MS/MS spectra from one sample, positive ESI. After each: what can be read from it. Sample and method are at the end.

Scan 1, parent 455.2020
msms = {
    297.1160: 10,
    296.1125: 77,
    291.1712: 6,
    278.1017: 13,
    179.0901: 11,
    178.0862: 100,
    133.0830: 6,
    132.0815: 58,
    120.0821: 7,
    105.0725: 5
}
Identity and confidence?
Fragments with one fitting formula: 132.0815 C9H10N+, 120.0821 C8H10N+. Formula: undetermined. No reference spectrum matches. It comes off at 3.1 min.

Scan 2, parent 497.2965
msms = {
    257.1850: 7,
    214.1272: 12,
    213.1235: (100, "C10H17N2O3+"),
    145.1075: 6,
    144.1023: (49, "C7H14NO2+"),
    116.0717: (15, "C5H10NO2+")
}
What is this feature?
Tentative composition C24H41N4O7+. Class: Polypeptides. Estimated probability 0.83. It comes off at 3.0 min.

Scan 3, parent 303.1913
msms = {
    216.1274: 5,
    202.1095: 7,
    186.1149: 4,
    145.1052: 13,
    144.1025: (100, "C7H14NO2+"),
    143.0862: (5, "C11H11+"),
    142.0866: (25, "C7H12NO2+")
}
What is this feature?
Ion C14H27N2O5+, likely [M+H]+ of C14H26N2O5; structure open. A better scan would help confirm this. Estimated probability 0.71. It comes off at 2.8 min.

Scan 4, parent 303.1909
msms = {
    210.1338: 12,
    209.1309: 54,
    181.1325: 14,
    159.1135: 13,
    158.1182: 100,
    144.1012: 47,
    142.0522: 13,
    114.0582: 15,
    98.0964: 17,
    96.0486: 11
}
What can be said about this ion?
Ion C14H27N2O5+, likely [M+H]+ of C14H26N2O5; structure open. It comes off at 2.6 min.

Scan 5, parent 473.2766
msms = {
    233.1656: (10, "C14H21N2O+"),
    216.1232: (7, "C10H18NO4+"),
    214.1233: (8, "C14H16NO+"),
    213.1242: (100, "C10H17N2O3+"),
    120.0800: 14,
    116.0713: (6, "C5H10NO2+")
}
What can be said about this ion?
Composition C25H37N4O5+; not identified further. Class: Polypeptides. A better scan would help confirm this. Estimated probability 0.96. It comes off at 3.0 min.

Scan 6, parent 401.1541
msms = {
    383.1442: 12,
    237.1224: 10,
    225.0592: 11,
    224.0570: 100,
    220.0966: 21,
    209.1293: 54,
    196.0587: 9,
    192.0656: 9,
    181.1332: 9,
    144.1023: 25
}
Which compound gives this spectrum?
Precursor loses H2O to 383.1442. Formula: undetermined. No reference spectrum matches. It comes off at 2.7 min.

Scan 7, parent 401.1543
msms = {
    255.1384: 16,
    237.1218: 12,
    225.0590: 8,
    224.0569: (72, "C10H10NO5+"),
    220.0970: (100, "C12H14NO3+"),
    209.1276: 30,
    196.0599: 11,
    181.1371: 13,
    144.1028: (38, "C7H14NO2+"),
    132.1021: (10, "C6H14NO2+")
}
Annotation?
Tentative composition C17H25N2O9+. Estimated probability 0.51. It comes off at 2.6 min.

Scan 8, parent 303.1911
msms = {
    213.1243: (8, "C10H17N2O3+ (C4H10O2 lost)"),
    161.0952: 9,
    159.0930: (18, "C10H11N2+"),
    145.1047: 11,
    144.1025: (100, "C7H14NO2+"),
    142.0877: (38, "C7H12NO2+"),
    132.0853: 8,
    130.0674: 15,
    110.0637: 8,
    98.0968: (14, "C6H12N+")
}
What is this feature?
Tentative composition C14H27N2O5+. Estimated probability 0.83. It comes off at 2.7 min.

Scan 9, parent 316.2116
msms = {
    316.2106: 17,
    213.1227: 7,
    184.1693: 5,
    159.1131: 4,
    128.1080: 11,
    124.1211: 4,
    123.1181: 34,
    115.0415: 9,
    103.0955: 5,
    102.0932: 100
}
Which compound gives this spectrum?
Tentative composition C16H30NO5+. A better scan would help confirm this. Some main peaks are unassigned, so the spectrum may be mixed. It comes off at 2.3 min.

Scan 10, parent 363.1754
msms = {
    209.1346: 13,
    204.0879: (100, "C8H14NO5+"),
    186.0746: 19,
    176.0876: 21,
    166.0505: (19, "C8H8NO3+"),
    140.0720: (18, "C7H10NO2+"),
    136.0775: 17,
    121.0666: 12,
    120.0819: (31, "C8H10N+"),
    116.0721: 35
}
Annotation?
Tentative composition C15H27N2O8+. A better scan would help confirm this. Estimated probability 0.74. It comes off at 2.6 min.

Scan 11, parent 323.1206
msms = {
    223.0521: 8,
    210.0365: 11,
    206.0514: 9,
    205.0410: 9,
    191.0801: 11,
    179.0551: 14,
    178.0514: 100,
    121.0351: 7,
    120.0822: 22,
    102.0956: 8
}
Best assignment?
Precursor loses C5H8O4 to 191.0801. Formula: undetermined. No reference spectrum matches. It comes off at 2.6 min.

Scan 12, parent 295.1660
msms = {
    279.1345: (9, "C14H19N2O4+ (CH4 lost)"),
    229.0731: 7,
    190.0447: 7,
    182.1574: 7,
    137.0850: 8,
    136.0765: (100, "C8H10NO+"),
    121.0651: (7, "C8H9O+"),
    120.0829: 29,
    119.0509: 34,
    115.0082: 10
}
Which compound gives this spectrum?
Ion C15H23N2O4+, likely [M+H]+ of C15H22N2O4; structure open. Class: Carboxylic acids and derivatives. Estimated probability 0.79. It comes off at 2.0 min.

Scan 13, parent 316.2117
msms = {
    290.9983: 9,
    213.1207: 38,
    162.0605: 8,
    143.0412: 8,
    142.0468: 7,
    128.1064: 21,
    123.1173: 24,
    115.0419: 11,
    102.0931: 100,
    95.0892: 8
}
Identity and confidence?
Composition C16H30NO5+; not identified further. A better scan would help confirm this. Some main peaks are unassigned, so the spectrum may be mixed. It comes off at 2.2 min.

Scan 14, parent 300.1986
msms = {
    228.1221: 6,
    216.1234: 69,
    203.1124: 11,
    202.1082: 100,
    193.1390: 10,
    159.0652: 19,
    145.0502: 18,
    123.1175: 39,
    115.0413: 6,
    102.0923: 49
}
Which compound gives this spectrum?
Likely magnesium adduct ion: MgC12H31NO4Na+. Estimated probability 0.56. It comes off at 2.9 min.

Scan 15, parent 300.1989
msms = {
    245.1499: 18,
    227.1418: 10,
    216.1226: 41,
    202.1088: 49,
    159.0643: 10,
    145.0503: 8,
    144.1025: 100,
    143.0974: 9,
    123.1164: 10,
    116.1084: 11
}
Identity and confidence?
Fragments with one fitting formula: 144.1025 C7H14NO2+, 123.1164 C9H15+. Formula: undetermined. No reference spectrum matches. It comes off at 2.8 min.

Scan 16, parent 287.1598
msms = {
    229.0697: 5,
    163.0813: 6,
    153.0095: 6,
    145.1056: 16,
    144.1028: (100, "C7H14NO2+"),
    144.0724: 8,
    142.0453: 5,
    124.0779: 6,
    116.0734: 10,
    98.0991: 15
}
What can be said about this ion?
Tentative composition C13H23N2O5+. Class: Carboxylic acids and derivatives. Estimated probability 0.59. It comes off at 1.1 min.

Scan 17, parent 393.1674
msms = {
    232.1120: 13,
    220.0955: 17,
    217.0835: (22, "C8H13N2O5+"),
    166.0482: 26,
    164.0336: 26,
    154.0488: 17,
    138.0914: (14, "C8H12NO+"),
    138.0216: 16,
    130.0505: (100, "C5H8NO3+"),
    120.9980: 24
}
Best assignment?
Ion C16H29N2O7S+, likely [M+H]+ of C16H28N2O7S; structure open. Estimated probability 0.83. It comes off at 2.8 min.

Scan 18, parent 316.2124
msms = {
    316.2166: (11, "C16H30NO5+ precursor"),
    299.1017: 11,
    242.1359: 8,
    216.1240: (100, "C10H18NO4+"),
    176.0936: 23,
    159.0652: (21, "C7H11O4+"),
    155.0714: (7, "C8H11O3+"),
    123.1189: 21,
    113.0384: (6, "C9H5+"),
    102.0849: 19
}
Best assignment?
Tentative composition C16H30NO5+. Estimated probability 0.66. It comes off at 1.4 min.
Candidates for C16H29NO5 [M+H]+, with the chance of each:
COC(=O)CCC(=O)OCCN1C(C)(C)CC(O)CC1(C)C (38%)
C=C(CC(=O)OC)OOCCN1C(C)(C)CC(O)CC1(C)C (7%)
other (55%)

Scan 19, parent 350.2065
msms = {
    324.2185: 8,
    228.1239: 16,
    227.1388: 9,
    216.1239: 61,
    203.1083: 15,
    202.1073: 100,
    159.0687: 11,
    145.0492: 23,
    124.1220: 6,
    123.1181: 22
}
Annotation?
Candidate ion formulas, none certain: C18H28N3O4+ 0.58. Top candidate: [M+H]+ of C18H27N3O4. Under C18H28N3O4+: assigned ions: 228.1239 C11H18NO4+, 227.1388 C11H19N2O3+, 216.1239 C10H18NO4+, 202.1073 C9H16NO4+, 145.0492 C6H9O4+, 123.1181 C9H15+. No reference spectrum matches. It comes off at 3.1 min.

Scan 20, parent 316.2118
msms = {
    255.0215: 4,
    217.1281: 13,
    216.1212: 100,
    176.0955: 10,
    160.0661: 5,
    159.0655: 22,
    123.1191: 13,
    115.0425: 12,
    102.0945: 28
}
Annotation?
Composition C16H30NO5+; not identified further. A better scan would help confirm this. It comes off at 1.5 min.

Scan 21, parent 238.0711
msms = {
    193.0672: 17,
    192.0655: (100, "C10H10NO3+ (CH2O2 lost)"),
    177.0428: 5,
    174.0589: 4,
    164.0357: (13, "C8H6NO3+ (C3H6O2 lost)"),
    163.0369: 5,
    151.0386: (9, "C8H7O3+ (C3H5NO2 lost)"),
    149.0214: 4,
    123.0420: 5
}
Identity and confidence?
Tentative composition C11H12NO5+. A better scan would help confirm this. Estimated probability 0.82. It comes off at 2.3 min.

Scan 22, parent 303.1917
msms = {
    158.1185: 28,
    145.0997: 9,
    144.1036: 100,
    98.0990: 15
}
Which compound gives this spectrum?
Composition C14H27N2O5+; not identified further. A better scan would help confirm this. Some main peaks are unassigned, so the spectrum may be mixed. It comes off at 2.3 min.

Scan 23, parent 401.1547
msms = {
    258.0864: 6,
    255.1360: (6, "C12H19N2O4+"),
    224.0564: (44, "C10H10NO5+"),
    221.0994: 10,
    220.0970: (100, "C12H14NO3+"),
    213.0731: (13, "C5H13N2O7+"),
    209.1287: (33, "C11H17N2O2+"),
    181.1337: (6, "C10H17N2O+"),
    166.0523: 6,
    144.1019: (28, "C7H14NO2+")
}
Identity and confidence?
Tentative composition C17H25N2O9+. Estimated probability 0.51. It comes off at 2.6 min.

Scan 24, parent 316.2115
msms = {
    316.2128: (18, "C16H30NO5+ precursor"),
    213.1246: 21,
    185.1306: 6,
    184.1733: 7,
    142.0501: (7, "C6H8NO3+"),
    128.1107: 13,
    123.1171: (38, "C9H15+"),
    115.0405: 10,
    103.0976: 11,
    102.0920: (100, "C5H12NO+")
}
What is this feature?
Ion C16H30NO5+, likely [M+H]+ of C16H29NO5; structure open. A better scan would help confirm this. Estimated probability 0.85. It comes off at 2.3 min.
Candidates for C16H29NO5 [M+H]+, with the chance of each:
COC(=O)CCC(=O)OCCN1C(C)(C)CC(O)CC1(C)C (9%)
CC1(C)CC(OC(=O)CCCC(=O)O)CC(C)(C)N1CCO (in silico) (3%)
other (88%)

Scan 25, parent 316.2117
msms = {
    316.2115: (30, "C16H30NO5+ precursor"),
    217.1275: 11,
    216.1237: (100, "C10H18NO4+"),
    176.0903: 25,
    173.1290: 11,
    159.0665: (26, "C7H11O4+"),
    123.1189: 15,
    115.0410: 13,
    102.0921: (19, "C5H12NO+"),
    99.0462: 13
}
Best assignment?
Tentative composition C16H30NO5+. A better scan would help confirm this. Estimated probability 0.81. It comes off at 1.5 min.
Candidates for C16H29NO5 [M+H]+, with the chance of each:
COC(=O)CCC(=O)OCCN1C(C)(C)CC(O)CC1(C)C (14%)
C=C(CC(=O)OC)OOCCN1C(C)(C)CC(O)CC1(C)C (6%)
other (80%)

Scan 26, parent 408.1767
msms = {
    259.0693: 4,
    234.1120: (7, "C13H16NO3+"),
    204.0660: (28, "C11H10NO3+"),
    178.0502: (4, "C9H8NO3+"),
    167.0522: 8,
    166.0502: (100, "C8H8NO3+"),
    152.1084: (39, "C9H14NO+")
}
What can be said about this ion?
Tentative composition C19H26N3O7+. Estimated probability 0.60. It comes off at 3.1 min.

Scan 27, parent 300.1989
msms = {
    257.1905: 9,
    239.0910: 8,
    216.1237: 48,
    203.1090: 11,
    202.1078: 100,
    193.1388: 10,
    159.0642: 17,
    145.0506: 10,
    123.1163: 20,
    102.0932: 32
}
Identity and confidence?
Likely magnesium adduct ion: MgC12H31NO4Na+. Estimated probability 0.56. It comes off at 2.9 min.

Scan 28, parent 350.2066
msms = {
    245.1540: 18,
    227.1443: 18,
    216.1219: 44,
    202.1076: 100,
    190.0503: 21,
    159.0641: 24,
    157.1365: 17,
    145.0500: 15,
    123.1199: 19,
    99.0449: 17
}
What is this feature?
Fragments with one fitting formula: 99.0449 C5H7O2+. Formula: undetermined. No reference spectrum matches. It comes off at 3.1 min.

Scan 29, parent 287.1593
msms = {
    145.1015: (13, "C11H13+"),
    144.1026: (100, "C7H14NO2+"),
    131.0502: (6, "C9H7O+"),
    130.0849: 13,
    116.0684: 12,
    110.0719: 4,
    107.0371: 4,
    103.0558: 8,
    102.0545: (7, "C4H8NO2+"),
    98.1009: 10
}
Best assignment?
Tentative composition C13H23N2O5+. Class: Carboxylic acids and derivatives. Estimated probability 0.66. It comes off at 1.2 min.

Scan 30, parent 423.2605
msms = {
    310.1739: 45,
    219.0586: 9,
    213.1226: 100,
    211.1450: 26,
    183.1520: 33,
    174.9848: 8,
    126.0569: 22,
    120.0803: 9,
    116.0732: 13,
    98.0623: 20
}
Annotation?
Composition C21H35N4O5+; not identified further. A better scan would help confirm this. It comes off at 2.1 min.

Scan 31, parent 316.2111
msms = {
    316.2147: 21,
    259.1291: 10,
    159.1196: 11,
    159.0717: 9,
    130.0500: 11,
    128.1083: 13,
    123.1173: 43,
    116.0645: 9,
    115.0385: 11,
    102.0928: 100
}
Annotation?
Tentative composition C16H30NO5+. A better scan would help confirm this. It comes off at 2.2 min.

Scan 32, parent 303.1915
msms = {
    162.0568: 5,
    159.1192: 8,
    158.1183: (50, "C8H16NO2+"),
    145.1050: 9,
    144.1030: (100, "C7H14NO2+"),
    116.0685: 8,
    98.0989: 33
}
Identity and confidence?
Tentative composition C14H27N2O5+. A better scan would help confirm this. Estimated probability 0.71. It comes off at 2.2 min.

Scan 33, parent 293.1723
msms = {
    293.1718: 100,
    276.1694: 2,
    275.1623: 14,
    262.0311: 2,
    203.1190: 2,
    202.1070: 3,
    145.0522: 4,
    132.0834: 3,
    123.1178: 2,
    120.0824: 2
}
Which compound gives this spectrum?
Precursor loses H2O to 275.1623. Fragments with one fitting formula: 123.1178 C9H15+. Formula: undetermined. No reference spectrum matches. It comes off at 2.8 min.

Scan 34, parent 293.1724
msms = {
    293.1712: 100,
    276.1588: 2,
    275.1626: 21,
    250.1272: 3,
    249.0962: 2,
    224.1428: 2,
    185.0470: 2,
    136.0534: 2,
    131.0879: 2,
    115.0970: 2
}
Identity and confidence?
Precursor loses H2O to 275.1626. Formula: undetermined. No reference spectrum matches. It comes off at 2.8 min.

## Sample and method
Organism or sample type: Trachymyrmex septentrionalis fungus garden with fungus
Instrument: maXis
Sample: method: C18 reverse phase, ESI positive, maXis Q-TOF; material: fungus garden; strain: JKS1884; extract: dichloromethane-methanol 2:1
Project: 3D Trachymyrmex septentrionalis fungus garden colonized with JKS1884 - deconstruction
